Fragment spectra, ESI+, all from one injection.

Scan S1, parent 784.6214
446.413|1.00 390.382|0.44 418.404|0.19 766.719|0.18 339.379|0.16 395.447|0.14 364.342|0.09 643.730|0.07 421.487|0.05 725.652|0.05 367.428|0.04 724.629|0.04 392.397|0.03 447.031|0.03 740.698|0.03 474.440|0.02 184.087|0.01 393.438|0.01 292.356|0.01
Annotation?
[M+H]+ of PE O-40:3, C45H86NO7P. A better scan would help confirm this. Retention time: 3782 s.
Annotated peaks: m/z 418.404 C28H52NO+

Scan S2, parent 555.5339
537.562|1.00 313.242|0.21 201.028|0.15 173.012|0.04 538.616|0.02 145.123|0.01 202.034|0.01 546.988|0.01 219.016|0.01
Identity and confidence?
Tentative composition C35H71O4+. A better scan would help confirm this. Some main peaks are unassigned, so the spectrum may be mixed. Retention time: 3802 s.

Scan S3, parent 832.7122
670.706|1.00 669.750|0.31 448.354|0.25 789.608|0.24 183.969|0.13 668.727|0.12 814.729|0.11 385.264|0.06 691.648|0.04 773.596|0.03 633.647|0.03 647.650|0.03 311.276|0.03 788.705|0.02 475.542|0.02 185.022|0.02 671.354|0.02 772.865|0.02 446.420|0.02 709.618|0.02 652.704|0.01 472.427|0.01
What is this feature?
Tentative composition C48H96NO9+. What was isolated is the M+2 isotope of that ion. Retention time: 3811 s.

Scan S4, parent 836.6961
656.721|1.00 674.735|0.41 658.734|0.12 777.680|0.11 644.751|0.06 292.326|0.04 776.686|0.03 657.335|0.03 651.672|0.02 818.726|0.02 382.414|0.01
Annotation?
Ion formula C50H94NO8+; adduct and structure open. A better scan would help confirm this. Retention time: 3762 s.

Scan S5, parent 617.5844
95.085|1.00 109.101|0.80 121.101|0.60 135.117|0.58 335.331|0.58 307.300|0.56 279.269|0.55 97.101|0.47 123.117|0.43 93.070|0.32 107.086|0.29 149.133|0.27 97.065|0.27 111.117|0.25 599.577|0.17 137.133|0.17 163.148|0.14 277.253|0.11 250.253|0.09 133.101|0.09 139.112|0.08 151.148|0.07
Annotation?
Tentative composition C41H77O3+. A better scan would help confirm this. Retention time: 3787 s.
Annotated peaks: m/z 599.577 C41H75O2+ (H2O lost); m/z 335.331 C23H43O+; m/z 307.300 C21H39O+; m/z 279.269 C19H35O+; m/z 277.253 C19H33O+; m/z 163.148 C12H19+; m/z 151.148 C11H19+; m/z 149.133 C11H17+; m/z 139.112 C9H15O+; m/z 137.133 C10H17+; m/z 135.117 C10H15+; m/z 133.101 C10H13+; m/z 123.117 C9H15+; m/z 121.101 C9H13+; m/z 111.117 C8H15+; m/z 109.101 C8H13+; m/z 107.086 C8H11+; m/z 97.101 C7H13+; m/z 97.065 C6H9O+; m/z 95.085 C7H11+; m/z 93.070 C7H9+

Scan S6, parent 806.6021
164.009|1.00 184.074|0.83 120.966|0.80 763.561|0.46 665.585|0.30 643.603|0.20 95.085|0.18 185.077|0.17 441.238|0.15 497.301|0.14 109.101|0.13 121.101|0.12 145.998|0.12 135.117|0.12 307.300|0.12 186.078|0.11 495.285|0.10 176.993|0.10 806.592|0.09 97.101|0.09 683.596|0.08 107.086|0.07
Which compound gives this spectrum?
Tentative composition C45H86NNaO7P+. Class: Glycerophospholipids. Retention time: 3796 s.
Annotated peaks: m/z 763.561 C43H81NaO7P+ (C2H5N lost); m/z 683.596 C43H80NaO4+; m/z 665.585 C43H78NaO3+; m/z 495.285 C25H45NaO6P+; m/z 307.300 C21H39O+; m/z 176.993 C3H7NaO5P+; m/z 164.009 C2H8NNaO4P+; m/z 145.998 C2H6NNaO3P+; m/z 135.117 C10H15+; m/z 121.101 C9H13+; m/z 109.101 C8H13+; m/z 107.086 C8H11+; m/z 97.101 C7H13+; m/z 95.085 C7H11+

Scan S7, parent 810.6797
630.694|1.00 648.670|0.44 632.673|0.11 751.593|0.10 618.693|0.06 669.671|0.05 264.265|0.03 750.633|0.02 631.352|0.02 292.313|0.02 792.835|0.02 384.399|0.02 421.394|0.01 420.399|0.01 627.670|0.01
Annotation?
Likely the lipid HexCer 42:2;O2 (C48H91NO8, [M+H]+). Retention time: 3761 s.
Annotated peaks: m/z 632.673 C43H86NO+; m/z 630.694 C44H88N+; m/z 618.693 C43H88N+

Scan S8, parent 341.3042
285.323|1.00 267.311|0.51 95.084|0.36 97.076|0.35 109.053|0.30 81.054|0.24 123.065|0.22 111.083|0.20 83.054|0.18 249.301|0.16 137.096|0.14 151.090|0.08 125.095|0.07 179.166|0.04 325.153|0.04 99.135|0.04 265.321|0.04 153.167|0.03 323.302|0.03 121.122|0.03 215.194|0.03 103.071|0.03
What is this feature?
Ion formula C21H41O3+; adduct and structure open. A better scan would help confirm this. Some main peaks are unassigned, so the spectrum may be mixed. Retention time: 3819 s.

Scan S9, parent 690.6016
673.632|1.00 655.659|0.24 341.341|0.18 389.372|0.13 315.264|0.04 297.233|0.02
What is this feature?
Reads as inorganic or metal-containing ion. Retention time: 3806 s.

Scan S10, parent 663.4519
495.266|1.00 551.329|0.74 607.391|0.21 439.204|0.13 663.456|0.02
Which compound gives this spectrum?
[M+H]+ of C42H63O4P; probably Tris(2,4-di-tert-butylphenyl)phosphate, CC(C)(C)c1ccc(OP(=O)(Oc2ccc(C(C)(C)C)cc2C(C)(C)C)Oc2ccc(C(C)(C)C)cc2C(C)(C)C)c(C(C)(C)C)c1 or a near isomer. Retention time: 3788 s.
Ranked candidates for C42H63O4P [M+H]+: Tris(2,4-di-tert-butylphenyl)phosphate, CC(C)(C)c1ccc(OP(=O)(Oc2ccc(C(C)(C)C)cc2C(C)(C)C)Oc2ccc(C(C)(C)C)cc2C(C)(C)C)c(C(C)(C)C)c1 40%; tris(3,5-ditert-butylphenyl) phosphate, CC(C)(C)c1cc(OP(=O)(Oc2cc(C(C)(C)C)cc(C(C)(C)C)c2)Oc2cc(C(C)(C)C)cc(C(C)(C)C)c2)cc(C(C)(C)C)c1 4%; other 56%
Annotated peaks: m/z 663.456 C42H64O4P+ precursor; m/z 607.391 C38H56O4P+ (C4H8 lost); m/z 551.329 C34H48O4P+; m/z 495.266 C30H40O4P+; m/z 439.204 C26H32O4P+

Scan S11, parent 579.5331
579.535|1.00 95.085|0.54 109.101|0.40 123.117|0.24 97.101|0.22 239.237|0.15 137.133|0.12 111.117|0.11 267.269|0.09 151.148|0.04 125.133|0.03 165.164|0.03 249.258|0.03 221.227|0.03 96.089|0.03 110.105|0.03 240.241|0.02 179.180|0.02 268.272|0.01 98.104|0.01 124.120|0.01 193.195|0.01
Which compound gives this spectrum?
Tentative composition C37H71O4+. Retention time: 3801 s.
Annotated peaks: m/z 579.535 C37H71O4+ precursor; m/z 267.269 C18H35O+; m/z 249.258 C18H33+; m/z 239.237 C16H31O+; m/z 221.227 C16H29+; m/z 165.164 C12H21+; m/z 151.148 C11H19+; m/z 137.133 C10H17+; m/z 125.133 C9H17+; m/z 123.117 C9H15+; m/z 111.117 C8H15+; m/z 109.101 C8H13+; m/z 97.101 C7H13+; m/z 95.085 C7H11+

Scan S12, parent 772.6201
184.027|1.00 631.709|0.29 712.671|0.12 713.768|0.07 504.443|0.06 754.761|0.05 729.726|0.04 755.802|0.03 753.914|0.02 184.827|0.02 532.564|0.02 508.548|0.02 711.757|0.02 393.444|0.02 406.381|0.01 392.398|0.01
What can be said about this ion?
Tentative composition C44H87NO7P+. A better scan would help confirm this. Retention time: 3777 s.

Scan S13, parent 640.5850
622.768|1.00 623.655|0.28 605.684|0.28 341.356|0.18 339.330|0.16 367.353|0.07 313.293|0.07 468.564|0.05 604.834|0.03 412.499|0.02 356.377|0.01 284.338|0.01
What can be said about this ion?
Tentative composition C39H78NO5+. A better scan would help confirm this. Some main peaks are unassigned, so the spectrum may be mixed. Retention time: 3808 s.

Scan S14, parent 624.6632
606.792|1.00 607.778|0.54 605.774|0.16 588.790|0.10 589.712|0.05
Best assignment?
Ion formula C41H86NO2+; adduct and structure open. A better scan would help confirm this. Retention time: 3792 s.

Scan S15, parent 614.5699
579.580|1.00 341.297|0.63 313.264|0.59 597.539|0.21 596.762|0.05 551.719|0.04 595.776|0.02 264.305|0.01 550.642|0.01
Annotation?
Tentative composition C37H76NO5+. A better scan would help confirm this. Some main peaks are unassigned, so the spectrum may be mixed. Retention time: 3801 s.

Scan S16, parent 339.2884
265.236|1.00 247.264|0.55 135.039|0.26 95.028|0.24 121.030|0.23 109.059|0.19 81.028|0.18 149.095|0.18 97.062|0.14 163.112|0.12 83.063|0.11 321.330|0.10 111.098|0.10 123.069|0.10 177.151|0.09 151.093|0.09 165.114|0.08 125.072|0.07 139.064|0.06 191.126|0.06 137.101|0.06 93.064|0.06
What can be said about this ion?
Ion formula C21H39O3+; adduct and structure open. A better scan would help confirm this. Some main peaks are unassigned, so the spectrum may be mixed. Retention time: 3817 s.

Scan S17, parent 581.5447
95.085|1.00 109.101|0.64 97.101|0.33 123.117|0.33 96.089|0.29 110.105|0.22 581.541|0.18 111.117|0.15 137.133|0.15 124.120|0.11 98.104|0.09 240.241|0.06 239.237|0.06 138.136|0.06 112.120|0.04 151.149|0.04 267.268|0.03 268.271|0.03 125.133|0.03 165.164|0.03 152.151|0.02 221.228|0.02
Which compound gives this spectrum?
Reads as inorganic or metal-containing ion. A better scan would help confirm this. Retention time: 3810 s.

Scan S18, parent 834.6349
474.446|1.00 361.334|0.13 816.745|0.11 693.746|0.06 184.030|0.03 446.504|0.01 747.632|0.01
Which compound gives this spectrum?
C49H89NO7P+; most likely C49H88NO7P as [M+H]+. No structure assigned. A better scan would help confirm this. Retention time: 3801 s.
Annotated peaks: m/z 361.334 C24H43NO+•

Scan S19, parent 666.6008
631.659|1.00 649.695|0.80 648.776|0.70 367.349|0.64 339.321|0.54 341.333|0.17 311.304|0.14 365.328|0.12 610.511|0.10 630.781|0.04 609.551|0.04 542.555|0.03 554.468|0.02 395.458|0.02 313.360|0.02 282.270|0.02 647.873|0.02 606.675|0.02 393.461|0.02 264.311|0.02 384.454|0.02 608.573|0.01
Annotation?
Tentative composition C41H80NO5+. A better scan would help confirm this. Some main peaks are unassigned, so the spectrum may be mixed. Retention time: 3829 s.

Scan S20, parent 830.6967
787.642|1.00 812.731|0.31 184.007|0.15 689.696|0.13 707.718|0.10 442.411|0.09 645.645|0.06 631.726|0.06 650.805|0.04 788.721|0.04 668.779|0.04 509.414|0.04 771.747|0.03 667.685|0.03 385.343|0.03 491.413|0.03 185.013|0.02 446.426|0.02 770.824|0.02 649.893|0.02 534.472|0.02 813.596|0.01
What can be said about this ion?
Ion formula C48H97NO7P+; adduct and structure open. A better scan would help confirm this. Retention time: 3767 s.

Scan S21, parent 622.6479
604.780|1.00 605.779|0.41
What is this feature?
Ion formula C41H84NO2+; adduct and structure open. A better scan would help confirm this. Retention time: 3799 s.

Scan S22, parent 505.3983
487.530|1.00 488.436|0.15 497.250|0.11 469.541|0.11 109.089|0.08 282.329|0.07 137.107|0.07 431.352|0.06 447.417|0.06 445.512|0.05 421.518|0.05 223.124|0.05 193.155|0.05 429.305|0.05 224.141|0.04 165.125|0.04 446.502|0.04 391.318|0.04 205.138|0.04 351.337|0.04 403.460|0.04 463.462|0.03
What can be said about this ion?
Tentative composition C30H53N2O4+. A better scan would help confirm this. Retention time: 3755 s.

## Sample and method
Source: Homo sapiens
Acquired on: LTQ Orbitrap Velos
Study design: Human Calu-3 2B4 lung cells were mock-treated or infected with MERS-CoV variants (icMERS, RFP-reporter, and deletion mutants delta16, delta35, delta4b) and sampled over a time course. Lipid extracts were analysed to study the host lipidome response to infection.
Method: lipidomics, positive mode
Material: Calu-3 2B4 cells
Time: 0 hours
Treatment: mock infection
Study: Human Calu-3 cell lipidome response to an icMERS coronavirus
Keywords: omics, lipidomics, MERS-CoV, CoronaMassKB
